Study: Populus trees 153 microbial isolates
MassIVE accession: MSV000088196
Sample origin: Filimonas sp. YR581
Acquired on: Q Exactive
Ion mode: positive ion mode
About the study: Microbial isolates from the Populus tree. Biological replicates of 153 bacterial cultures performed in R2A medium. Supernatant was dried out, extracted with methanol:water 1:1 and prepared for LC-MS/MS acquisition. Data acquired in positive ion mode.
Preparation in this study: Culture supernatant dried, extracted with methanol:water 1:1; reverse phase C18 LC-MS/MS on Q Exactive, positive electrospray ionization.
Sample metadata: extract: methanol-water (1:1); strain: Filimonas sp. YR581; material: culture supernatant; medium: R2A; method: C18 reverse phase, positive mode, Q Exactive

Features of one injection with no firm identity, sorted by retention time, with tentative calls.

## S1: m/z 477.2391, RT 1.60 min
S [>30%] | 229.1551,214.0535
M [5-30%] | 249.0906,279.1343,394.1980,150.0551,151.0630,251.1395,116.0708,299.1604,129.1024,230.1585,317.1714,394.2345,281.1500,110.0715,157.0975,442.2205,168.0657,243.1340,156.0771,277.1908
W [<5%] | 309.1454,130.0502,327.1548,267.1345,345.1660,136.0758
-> Ion C20H37N4O7S+, likely [M+H]+ of C20H36N4O7S; structure open. Likely class: Polypeptides. (p = 0.85).
Possible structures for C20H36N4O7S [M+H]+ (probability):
- 8% CCC(C)C(NC(=O)C1CCCN1C(=O)C(CCS(C)=O)NC(=O)C(N)C(C)O)C(=O)O (in silico)
- 3% CC(C)CC(NC(=O)C1CCCN1C(=O)C(CCS(C)=O)NC(=O)C(N)C(C)O)C(=O)O (in silico)
- 89% none of these
Peak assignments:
- 394.2345: C20H32N3O5+ (loss of H5NO2S)
- 394.1980: C19H28N3O6+ (loss of CH9NOS)
- 345.1660: C15H25N2O7+ (loss of C5H12N2S)
- 327.1548: C15H23N2O6+ (loss of C5H14N2OS)
- 317.1714: C14H25N2O6+ (loss of C6H12N2OS)
- 309.1454: C15H21N2O5+ (loss of C5H16N2O2S)
- 299.1604: C14H23N2O5+ (loss of C6H14N2O2S)
- 281.1500: C14H21N2O4+ (loss of C6H16N2O3S)
- 279.1343: C14H19N2O4+ (loss of C6H18N2O3S)
- 277.1908: C16H25N2O2+
- 267.1345: C13H19N2O4+
- 251.1395: C13H19N2O3+
- 243.1340: C11H19N2O4+
- 229.1551: C11H21N2O3+
- 214.0535: C9H12NO3S+
- 168.0657: C8H10NO3+
- 157.0975: C7H13N2O2+
- 156.0771: C6H10N3O2+
- 151.0630: C8H9NO2+•
- 150.0551: C8H8NO2+
- 130.0502: C5H8NO3+
- 116.0708: C5H10NO2+
- 110.0715: C5H8N3+

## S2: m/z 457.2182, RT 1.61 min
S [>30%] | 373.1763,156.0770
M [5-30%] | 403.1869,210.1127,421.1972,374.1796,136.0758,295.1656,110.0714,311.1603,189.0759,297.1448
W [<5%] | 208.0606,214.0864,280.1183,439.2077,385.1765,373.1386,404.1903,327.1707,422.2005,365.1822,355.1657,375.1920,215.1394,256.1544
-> Ion C21H33N2O9+, likely [M+H]+ of C21H32N2O9; structure open. Likely class: Carboxylic acids and derivatives. A better scan would help confirm this. (p = 0.86).
Peak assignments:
- 421.1972: C21H29N2O7+ (loss of 2 H2O)
- 403.1869: C21H27N2O6+ (loss of 3 H2O)
- 373.1763: C20H25N2O5+ (loss of CH8O4)
- 311.1603: C15H23N2O5+ (loss of C6H10O4)
- 297.1448: C14H21N2O5+ (loss of C7H12O4)
- 295.1656: C15H23N2O4+ (loss of C6H10O5)
- 280.1183: C14H18NO5+ (loss of C7H15NO4)
- 214.0864: C13H12NO2+
- 210.1127: C11H16NO3+
- 208.0606: C10H10NO4+
- 189.0759: C8H13O5+
- 136.0758: C8H10NO+

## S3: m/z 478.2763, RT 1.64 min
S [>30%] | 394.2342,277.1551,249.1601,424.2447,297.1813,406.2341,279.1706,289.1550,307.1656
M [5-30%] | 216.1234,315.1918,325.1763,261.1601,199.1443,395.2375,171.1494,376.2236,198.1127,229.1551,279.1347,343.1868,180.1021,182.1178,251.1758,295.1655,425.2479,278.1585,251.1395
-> Ion C21H40N3O9+, likely [M+H]+ of C21H39N3O9; structure open. (p = 0.72).
Possible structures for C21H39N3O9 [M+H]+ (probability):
- 12% CC(C)C(NC(=O)C(NC(=O)C(NCC(=O)C(O)C(O)C(O)CO)C(C)C)C(C)C)C(=O)O (in silico)
- 88% none of these
Peak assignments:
- 424.2447: C21H34N3O6+ (loss of 3 H2O)
- 406.2341: C21H32N3O5+ (loss of H8O4)
- 394.2342: C20H32N3O5+ (loss of CH8O4)
- 376.2236: C20H30N3O4+ (loss of CH10O5)
- 343.1868: C16H27N2O6+ (loss of C5H13NO3)
- 315.1918: C15H27N2O5+ (loss of C6H13NO4)
- 297.1813: C15H25N2O4+ (loss of C6H15NO5)
- 261.1601: C15H21N2O2+
- 251.1758: C14H23N2O2+
- 251.1395: C13H19N2O3+
- 249.1601: C14H21N2O2+
- 229.1551: C11H21N2O3+
- 216.1234: C10H18NO4+
- 199.1443: C10H19N2O2+
- 198.1127: C10H16NO3+
- 182.1178: C10H16NO2+
- 180.1021: C10H14NO2+
- 171.1494: C9H19N2O+

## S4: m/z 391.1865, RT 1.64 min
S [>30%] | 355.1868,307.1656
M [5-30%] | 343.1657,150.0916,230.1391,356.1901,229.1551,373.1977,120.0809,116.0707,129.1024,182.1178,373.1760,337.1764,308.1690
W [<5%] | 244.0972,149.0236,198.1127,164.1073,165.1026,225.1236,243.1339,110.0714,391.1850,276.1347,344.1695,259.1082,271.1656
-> Tentative composition C20H27N2O6+. (p = 0.67).
Peak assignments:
- 391.1850: precursor
- 373.1760: C20H25N2O5+ (loss of H2O)
- 343.1657: C19H23N2O4+ (loss of CH4O2)
- 337.1764: C17H25N2O5+ (loss of C3H2O)
- 307.1656: C16H23N2O4+ (loss of C4H4O2)
- 244.0972: C14H14NO3+ (loss of C6H13NO3)
- 230.1391: C11H20NO4+ (loss of C9H7NO2)
- 229.1551: C11H21N2O3+ (loss of C9H6O3)
- 198.1127: C10H16NO3+ (loss of C10H11NO3)
- 182.1178: C10H16NO2+
- 164.1073: C10H14NO+
- 150.0916: C9H12NO+
- 149.0236: C8H5O3+
- 116.0707: C5H10NO2+

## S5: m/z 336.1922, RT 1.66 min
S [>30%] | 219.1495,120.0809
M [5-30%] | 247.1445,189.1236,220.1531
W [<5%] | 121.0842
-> Tentatively Phe-Val-Ala, CC(NC(=O)C(NC(=O)C(N)Cc1ccccc1)C(C)C)C(=O)O or a related isomer (C17H25N3O4, [M+H]+). (p = 0.51).
Possible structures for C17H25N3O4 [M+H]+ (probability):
- 35% Phe-Val-Ala, CC(NC(=O)C(NC(=O)C(N)Cc1ccccc1)C(C)C)C(=O)O
- 65% none of these
Peak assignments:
- 247.1445: C14H19N2O2+ (loss of C3H7NO2)
- 219.1495: C13H19N2O+ (loss of C4H7NO3)
- 189.1236: C8H17N2O3+ (loss of C9H9NO)

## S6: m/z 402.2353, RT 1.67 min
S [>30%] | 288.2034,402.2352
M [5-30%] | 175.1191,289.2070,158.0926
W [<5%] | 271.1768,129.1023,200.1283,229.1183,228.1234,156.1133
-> Ion C17H32N5O6+, likely [M+H]+ of C17H31N5O6; structure open. A better scan would help confirm this. (p = 0.78).
Peak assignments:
- 402.2352: precursor
- 288.2034: C12H26N5O3+ (loss of C5H6O3)
- 271.1768: C12H23N4O3+ (loss of C5H9NO3)
- 175.1191: C6H15N4O2+
- 158.0926: C6H12N3O2+

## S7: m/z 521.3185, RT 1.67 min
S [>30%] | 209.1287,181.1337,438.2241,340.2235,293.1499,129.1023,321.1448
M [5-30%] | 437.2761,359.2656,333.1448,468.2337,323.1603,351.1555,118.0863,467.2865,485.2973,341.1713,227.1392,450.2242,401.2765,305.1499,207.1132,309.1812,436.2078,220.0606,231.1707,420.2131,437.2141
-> Tentative composition C23H45N4O9+. A better scan would help confirm this. (p = 0.76).
Peak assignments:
- 485.2973: C23H41N4O7+ (loss of 2 H2O)
- 467.2865: C23H39N4O6+ (loss of 3 H2O)
- 401.2765: C19H37N4O5+ (loss of C4H8O4)
- 359.2656: C17H35N4O4+ (loss of C6H10O5)
- 340.2235: C17H30N3O4+ (loss of C6H15NO5)
- 231.1707: C11H23N2O3+
- 227.1392: C11H19N2O3+
- 220.0606: C11H10NO4+
- 209.1287: C11H17N2O2+
- 207.1132: C11H15N2O2+
- 181.1337: C10H17N2O+
- 118.0863: C5H12NO2+

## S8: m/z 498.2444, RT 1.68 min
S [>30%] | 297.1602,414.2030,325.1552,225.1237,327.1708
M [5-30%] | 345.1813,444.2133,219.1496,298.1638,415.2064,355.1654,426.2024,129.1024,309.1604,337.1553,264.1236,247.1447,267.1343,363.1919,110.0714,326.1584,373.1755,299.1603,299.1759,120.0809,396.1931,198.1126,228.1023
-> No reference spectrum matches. No formula scored well. Mass differences fit 3 H2O to 444.2133. Small ions: 110.0714 C5H8N3+.

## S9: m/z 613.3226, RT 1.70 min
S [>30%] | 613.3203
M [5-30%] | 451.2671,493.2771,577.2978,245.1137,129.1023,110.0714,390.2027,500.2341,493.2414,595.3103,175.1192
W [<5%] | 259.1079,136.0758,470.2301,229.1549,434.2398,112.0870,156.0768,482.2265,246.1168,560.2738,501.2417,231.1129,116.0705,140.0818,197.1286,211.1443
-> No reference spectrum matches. No formula scored well. Small ions: 156.0768 C6H10N3O2+, 140.0818 C6H10N3O+, 136.0758 C8H10NO+, 116.0705 C5H10NO2+, 112.0870 C5H10N3+, 110.0714 C5H8N3+.

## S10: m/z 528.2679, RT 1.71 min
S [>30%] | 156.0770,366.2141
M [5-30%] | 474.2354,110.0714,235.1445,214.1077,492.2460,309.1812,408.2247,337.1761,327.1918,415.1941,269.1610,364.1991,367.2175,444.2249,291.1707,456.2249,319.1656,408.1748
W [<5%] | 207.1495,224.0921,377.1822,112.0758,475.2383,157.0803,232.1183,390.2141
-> Ion C23H38N5O9+, likely [M+H]+ of C23H37N5O9; structure open. (p = 0.80).
Peak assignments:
- 492.2460: C23H34N5O7+ (loss of 2 H2O)
- 474.2354: C23H32N5O6+ (loss of 3 H2O)
- 366.2141: C17H28N5O4+ (loss of C6H10O5)
- 364.1991: C17H26N5O4+ (loss of C6H12O5)
- 337.1761: C17H25N2O5+ (loss of C6H13N3O4)
- 327.1918: C16H27N2O5+
- 319.1656: C17H23N2O4+
- 309.1812: C16H25N2O4+
- 291.1707: C16H23N2O3+
- 269.1610: C12H21N4O3+
- 235.1445: C13H19N2O2+
- 224.0921: C11H14NO4+
- 214.1077: C10H16NO4+
- 207.1495: C12H19N2O+
- 156.0770: C6H10N3O2+
- 110.0714: C5H8N3+

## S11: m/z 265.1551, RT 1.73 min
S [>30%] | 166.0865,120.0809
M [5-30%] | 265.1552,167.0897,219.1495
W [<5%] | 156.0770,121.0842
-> Tentatively 2-(5-aminopentanoylamino)-3-phenylpropanoic acid, NCCCCC(=O)NC(Cc1ccccc1)C(=O)O or a related isomer (C14H20N2O3, [M+H]+). Likely class: Carboxylic acids and derivatives. (p = 0.51).
Possible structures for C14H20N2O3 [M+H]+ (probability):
- 13% 2-(5-aminopentanoylamino)-3-phenylpropanoic acid, NCCCCC(=O)NC(Cc1ccccc1)C(=O)O
- 11% 2-(4-aminopentanoylamino)-3-phenylpropanoic acid, CC(N)CCC(=O)NC(Cc1ccccc1)C(=O)O
- 4% 2-[(4-amino-2-methylbutanoyl)amino]-3-phenylpropanoic acid, CC(CCN)C(=O)NC(Cc1ccccc1)C(=O)O
- 72% none of these
Peak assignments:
- 265.1552: precursor
- 219.1495: C13H19N2O+ (loss of CH2O2)
- 166.0865: C9H12NO2+ (loss of C5H9NO)

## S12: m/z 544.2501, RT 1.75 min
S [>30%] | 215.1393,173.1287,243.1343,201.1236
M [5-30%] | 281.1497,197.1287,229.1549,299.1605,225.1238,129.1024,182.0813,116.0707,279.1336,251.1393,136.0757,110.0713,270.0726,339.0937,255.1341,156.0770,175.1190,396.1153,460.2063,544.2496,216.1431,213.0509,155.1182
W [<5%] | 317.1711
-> Tentative composition C24H38N3O11+. (p = 0.88).
Peak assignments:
- 544.2496: precursor
- 339.0937: C12H19O11+
- 317.1711: C14H25N2O6+
- 299.1605: C14H23N2O5+
- 281.1497: C14H21N2O4+
- 279.1336: C14H19N2O4+
- 270.0726: C10H12N3O6+
- 255.1341: C12H19N2O4+
- 251.1393: C13H19N2O3+
- 243.1343: C11H19N2O4+
- 229.1549: C11H21N2O3+
- 225.1238: C11H17N2O3+
- 215.1393: C10H19N2O3+
- 213.0509: C8H9N2O5+
- 201.1236: C9H17N2O3+
- 197.1287: C10H17N2O2+
- 182.0813: C9H12NO3+
- 173.1287: C8H17N2O2+
- 156.0770: C6H10N3O2+
- 155.1182: C8H15N2O+
- 136.0757: C8H10NO+
- 116.0707: C5H10NO2+
- 110.0713: C5H8N3+

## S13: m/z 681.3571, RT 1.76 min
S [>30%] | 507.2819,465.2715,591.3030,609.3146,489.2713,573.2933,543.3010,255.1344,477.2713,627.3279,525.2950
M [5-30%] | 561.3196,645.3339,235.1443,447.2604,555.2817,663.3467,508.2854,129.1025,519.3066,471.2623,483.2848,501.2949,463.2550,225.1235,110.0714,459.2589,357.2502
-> Tentative composition C30H49N8O10+. A better scan would help confirm this. (p = 0.73).
Peak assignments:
- 663.3467: C30H47N8O9+ (loss of H2O)
- 645.3339: C30H45N8O8+ (loss of 2 H2O)
- 627.3279: C30H43N8O7+ (loss of 3 H2O)
- 507.2819: C25H39N4O7+ (loss of C5H10N4O3)
- 255.1344: C12H19N2O4+
- 235.1443: C13H19N2O2+
- 225.1235: C11H17N2O3+
- 110.0714: C5H8N3+

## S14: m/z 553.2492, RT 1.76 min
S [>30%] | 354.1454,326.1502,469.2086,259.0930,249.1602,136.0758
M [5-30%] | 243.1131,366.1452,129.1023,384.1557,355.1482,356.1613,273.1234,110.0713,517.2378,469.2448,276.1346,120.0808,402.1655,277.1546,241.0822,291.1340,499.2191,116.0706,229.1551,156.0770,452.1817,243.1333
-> Ion C25H37N4O10+, likely [M+H]+ of C25H36N4O10; structure open. A better scan would help confirm this. (p = 0.78).
Peak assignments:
- 499.2191: C25H31N4O7+ (loss of 3 H2O)
- 452.1817: C24H26N3O6+ (loss of CH11NO4)
- 402.1655: C20H24N3O6+ (loss of C5H13NO4)
- 384.1557: C22H24O6+•
- 366.1452: C22H22O5+•
- 356.1613: C19H22N3O4+ (loss of C6H15NO6)
- 354.1454: C21H22O5+•
- 326.1502: C18H20N3O3+
- 291.1340: C15H19N2O4+
- 277.1546: C15H21N2O3+
- 276.1346: C14H18N3O3+
- 273.1234: C15H17N2O3+
- 259.0930: C10H15N2O6+
- 249.1602: C14H21N2O2+
- 243.1333: C11H19N2O4+
- 243.1131: C14H15N2O2+
- 241.0822: C10H13N2O5+
- 229.1551: C11H21N2O3+
- 156.0770: C6H10N3O2+
- 136.0758: C8H10NO+
- 116.0706: C5H10NO2+
- 110.0713: C5H8N3+

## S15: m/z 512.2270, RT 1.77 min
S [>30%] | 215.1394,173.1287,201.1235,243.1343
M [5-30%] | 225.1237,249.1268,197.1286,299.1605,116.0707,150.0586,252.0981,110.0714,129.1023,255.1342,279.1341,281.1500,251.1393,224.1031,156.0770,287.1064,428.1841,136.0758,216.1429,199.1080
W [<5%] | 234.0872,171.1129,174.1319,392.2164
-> Ion C20H38N3O10S+, likely [M+H]+ of C20H37N3O10S; structure open. (p = 0.87).
Peak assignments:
- 428.1841: C19H30N3O6S+ (loss of CH8O4)
- 299.1605: C14H23N2O5+
- 287.1064: C12H19N2O4S+
- 281.1500: C14H21N2O4+
- 279.1341: C14H19N2O4+
- 255.1342: C12H19N2O4+
- 252.0981: C11H14N3O4+
- 251.1393: C13H19N2O3+
- 243.1343: C11H19N2O4+
- 234.0872: C11H12N3O3+
- 225.1237: C11H17N2O3+
- 224.1031: C10H14N3O3+
- 215.1394: C10H19N2O3+
- 201.1235: C9H17N2O3+
- 199.1080: C9H15N2O3+
- 197.1286: C10H17N2O2+
- 173.1287: C8H17N2O2+
- 171.1129: C8H15N2O2+
- 156.0770: C6H10N3O2+
- 150.0586: C5H12NO2S+
- 136.0758: C8H10NO+
- 116.0707: C5H10NO2+
- 110.0714: C5H8N3+
